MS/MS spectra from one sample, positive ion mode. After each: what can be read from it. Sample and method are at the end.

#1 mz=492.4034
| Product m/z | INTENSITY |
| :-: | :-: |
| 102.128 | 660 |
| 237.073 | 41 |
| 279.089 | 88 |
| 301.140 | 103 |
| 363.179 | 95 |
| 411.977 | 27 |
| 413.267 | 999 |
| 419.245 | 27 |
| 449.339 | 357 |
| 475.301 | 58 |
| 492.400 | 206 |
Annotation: Best ion formula, uncertain: C30H54NO4+. This scan alone may not settle the call. Much of the strong signal is not assigned to this ion. Observed at 8.7 min.

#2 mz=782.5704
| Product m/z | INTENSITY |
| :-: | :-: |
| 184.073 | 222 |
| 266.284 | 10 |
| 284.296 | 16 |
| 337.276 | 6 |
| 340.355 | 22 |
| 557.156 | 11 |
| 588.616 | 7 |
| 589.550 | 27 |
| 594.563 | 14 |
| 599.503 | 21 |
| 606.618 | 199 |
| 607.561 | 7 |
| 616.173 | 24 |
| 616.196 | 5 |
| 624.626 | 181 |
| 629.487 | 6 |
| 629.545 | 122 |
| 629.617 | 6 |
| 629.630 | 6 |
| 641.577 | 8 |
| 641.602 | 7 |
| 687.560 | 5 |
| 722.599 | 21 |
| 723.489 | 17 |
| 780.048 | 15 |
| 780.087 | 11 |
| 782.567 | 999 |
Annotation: Likely the lipid PC 36:4 (C44H80NO8P, [M+H]+). Observed at 8.7 min.

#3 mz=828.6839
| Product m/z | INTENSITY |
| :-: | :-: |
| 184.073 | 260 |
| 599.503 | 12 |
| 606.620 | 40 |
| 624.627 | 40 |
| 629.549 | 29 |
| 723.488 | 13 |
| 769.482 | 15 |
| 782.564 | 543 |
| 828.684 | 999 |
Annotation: Best ion formula, uncertain: C48H95NO7P+. Observed at 8.7 min.

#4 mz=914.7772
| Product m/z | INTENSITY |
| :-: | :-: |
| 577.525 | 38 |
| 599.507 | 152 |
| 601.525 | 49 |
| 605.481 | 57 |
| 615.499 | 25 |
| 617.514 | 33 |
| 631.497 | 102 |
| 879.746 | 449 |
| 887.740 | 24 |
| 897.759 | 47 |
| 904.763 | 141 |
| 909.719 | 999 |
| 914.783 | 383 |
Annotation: Best ion formula, uncertain: C57H104NO7+. Much of the strong signal is not assigned to this ion. Observed at 9.0 min.

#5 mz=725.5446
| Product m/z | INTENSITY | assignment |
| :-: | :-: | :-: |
| 59.067 | 14 |  |
| 135.116 | 8 |  |
| 147.116 | 10 |  |
| 161.127 | 20 |  |
| 205.195 | 7 |  |
| 215.178 | 13 |  |
| 217.193 | 10 |  |
| 233.228 | 12 |  |
| 293.208 | 22 | C16H30NaO3+ |
| 311.225 | 17 | C18H31O4+ |
| 333.209 | 12 |  |
| 335.129 | 43 |  |
| 357.203 | 77 |  |
| 369.352 | 336 |  |
| 370.358 | 37 |  |
| 371.358 | 12 |  |
| 397.383 | 92 |  |
| 398.394 | 15 |  |
| 413.274 | 10 |  |
| 451.216 | 10 |  |
| 579.538 | 12 |  |
| 619.638 | 8 |  |
| 647.457 | 208 |  |
| 647.498 | 12 |  |
| 652.675 | 12 |  |
| 685.567 | 25 |  |
| 701.513 | 15 |  |
| 701.551 | 283 |  |
| 703.574 | 30 |  |
| 708.610 | 17 |  |
| 720.584 | 125 |  |
| 720.617 | 35 |  |
| 720.679 | 26 |  |
| 725.546 | 999 | C47H74NaO4+ precursor |
Annotation: [M+Na]+ of C47H74O4; best candidate, uncertain: CCCCCC(O)C=CC1C(=O)C=CC1CC=CCCCC(=O)OC1CCC2(C)C(=CCC3C2CCC2(C)C(C(C)CCCC(C)C)CCC32)C1. Another ion of the same compound would help confirm this. (p = 0.60). Observed at 9.1 min.

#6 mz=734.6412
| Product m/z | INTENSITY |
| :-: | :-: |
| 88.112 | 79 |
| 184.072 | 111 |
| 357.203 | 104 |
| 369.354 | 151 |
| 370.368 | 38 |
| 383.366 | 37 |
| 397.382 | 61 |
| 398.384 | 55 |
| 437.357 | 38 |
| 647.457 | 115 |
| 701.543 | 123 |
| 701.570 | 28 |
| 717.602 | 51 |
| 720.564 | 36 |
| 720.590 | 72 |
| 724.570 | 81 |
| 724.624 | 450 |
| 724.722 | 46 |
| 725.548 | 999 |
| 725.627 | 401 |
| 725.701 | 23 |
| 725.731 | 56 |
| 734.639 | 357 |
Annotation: Best ion formula, uncertain: C49H84NO3+. This scan alone may not settle the call. Much of the strong signal is not assigned to this ion. Observed at 9.1 min.

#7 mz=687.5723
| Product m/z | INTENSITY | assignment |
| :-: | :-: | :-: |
| 147.117 | 28 |  |
| 161.132 | 30 |  |
| 243.211 | 24 |  |
| 301.217 | 39 |  |
| 319.228 | 287 | C20H31O3+ |
| 369.353 | 999 | C27H45+ |
| 680.623 | 131 |  |
| 687.571 | 492 | C47H75O3+ precursor |
Annotation: Best ion formula, uncertain: C47H75O3+. Another ion of the same compound would help confirm this. (p = 0.77). Observed at 9.4 min.

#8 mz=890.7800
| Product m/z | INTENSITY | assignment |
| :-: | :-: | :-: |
| 279.232 | 20 | C18H31O2+ |
| 575.503 | 38 | C37H67O4+ |
| 577.519 | 220 | C37H69O4+ |
| 591.499 | 416 | C37H67O5+ |
| 593.515 | 27 | C37H69O5+ |
| 603.535 | 71 | C39H71O4+ |
| 617.514 | 460 | C39H69O5+ |
| 619.529 | 12 |  |
| 623.502 | 11 |  |
| 808.585 | 22 |  |
| 812.614 | 60 |  |
| 812.660 | 10 |  |
| 853.689 | 70 |  |
| 873.755 | 307 | C55H101O7+ |
| 890.782 | 999 | C55H104NO7+ precursor |
Annotation: Best ion formula, uncertain: C55H104NO7+. Observed at 9.6 min.

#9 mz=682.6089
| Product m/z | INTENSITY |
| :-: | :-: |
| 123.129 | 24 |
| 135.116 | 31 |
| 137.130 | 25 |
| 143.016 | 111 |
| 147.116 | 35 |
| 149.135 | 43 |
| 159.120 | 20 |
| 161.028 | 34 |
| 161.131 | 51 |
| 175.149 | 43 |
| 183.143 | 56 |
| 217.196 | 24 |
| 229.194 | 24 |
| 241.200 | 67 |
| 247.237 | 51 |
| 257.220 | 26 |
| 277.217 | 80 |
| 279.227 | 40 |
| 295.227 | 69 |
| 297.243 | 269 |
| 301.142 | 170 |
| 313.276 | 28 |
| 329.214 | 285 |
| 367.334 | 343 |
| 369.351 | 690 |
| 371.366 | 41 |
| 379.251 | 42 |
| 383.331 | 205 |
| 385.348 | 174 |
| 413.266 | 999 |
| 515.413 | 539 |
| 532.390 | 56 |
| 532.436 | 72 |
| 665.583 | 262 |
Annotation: Best ion formula, uncertain: C45H80NO3+. This scan alone may not settle the call. Observed at 9.6 min.

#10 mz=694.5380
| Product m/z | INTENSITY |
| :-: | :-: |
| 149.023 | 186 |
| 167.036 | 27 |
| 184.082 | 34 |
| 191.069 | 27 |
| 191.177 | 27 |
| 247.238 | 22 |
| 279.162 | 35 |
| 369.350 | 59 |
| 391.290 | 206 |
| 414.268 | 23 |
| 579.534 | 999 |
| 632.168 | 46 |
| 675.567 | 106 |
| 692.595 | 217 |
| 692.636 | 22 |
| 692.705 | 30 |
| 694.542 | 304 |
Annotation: The ion is C37H77NO8P+. This scan alone may not settle the call. Observed at 9.9 min.

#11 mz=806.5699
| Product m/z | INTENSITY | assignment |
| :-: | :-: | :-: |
| 184.073 | 83 | C5H15NO4P+ |
| 493.424 | 266 | C31H57O4+ |
| 495.440 | 382 | C31H59O4+ |
| 519.440 | 370 | C33H59O4+ |
| 521.456 | 454 | C33H61O4+ |
| 547.471 | 340 | C35H63O4+ |
| 549.487 | 106 | C35H65O4+ |
| 575.500 | 419 |  |
| 577.505 | 28 |  |
| 603.533 | 112 |  |
| 792.639 | 25 |  |
| 792.703 | 999 |  |
| 806.570 | 392 | C46H81NO8P+ precursor |
Annotation: Best ion formula, uncertain: C46H81NO8P+. (p = 0.64). Observed at 9.9 min.

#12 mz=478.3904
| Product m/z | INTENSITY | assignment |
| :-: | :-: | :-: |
| 88.113 | 999 | C5H14N+ |
| 165.091 | 26 |  |
| 429.373 | 206 |  |
| 478.389 | 375 | C29H52NO4+ precursor |
Annotation: Best ion formula, uncertain: C29H52NO4+. (p = 0.59). Observed at 11.2 min.

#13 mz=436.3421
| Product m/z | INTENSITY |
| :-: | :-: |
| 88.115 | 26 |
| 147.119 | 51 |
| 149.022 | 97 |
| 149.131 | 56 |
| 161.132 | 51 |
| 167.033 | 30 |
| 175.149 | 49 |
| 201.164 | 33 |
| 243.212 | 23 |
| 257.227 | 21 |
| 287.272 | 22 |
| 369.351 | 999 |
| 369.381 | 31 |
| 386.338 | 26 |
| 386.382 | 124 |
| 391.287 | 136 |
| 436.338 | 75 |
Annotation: The ion is C26H46NO4+. This scan alone may not settle the call. Much of the strong signal is not assigned to this ion. Observed at 11.2 min.

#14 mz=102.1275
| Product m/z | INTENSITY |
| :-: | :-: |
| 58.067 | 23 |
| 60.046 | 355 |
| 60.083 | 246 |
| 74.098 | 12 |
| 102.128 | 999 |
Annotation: Best ion formula, uncertain: C6H16N+. Observed at 11.5 min.

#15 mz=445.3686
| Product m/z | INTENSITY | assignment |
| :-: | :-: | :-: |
| 121.030 | 33 |  |
| 137.059 | 22 |  |
| 139.076 | 26 |  |
| 149.023 | 999 | C8H5O3+ |
| 167.034 | 82 |  |
| 191.071 | 29 |  |
| 209.075 | 27 |  |
| 279.158 | 70 |  |
| 307.300 | 28 |  |
| 383.328 | 29 |  |
| 391.285 | 228 |  |
| 417.372 | 37 |  |
| 427.359 | 24 |  |
| 445.367 | 213 | C29H49O3+ precursor |
Annotation: Best ion formula, uncertain: C29H49O3+. (p = 0.66). Observed at 11.6 min.

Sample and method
Species: Mus musculus
Preparation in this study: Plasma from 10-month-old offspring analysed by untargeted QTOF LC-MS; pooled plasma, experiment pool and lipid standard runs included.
Treatment: maternal Western diet plus BPA
Time: 10 months
Material: plasma
Title: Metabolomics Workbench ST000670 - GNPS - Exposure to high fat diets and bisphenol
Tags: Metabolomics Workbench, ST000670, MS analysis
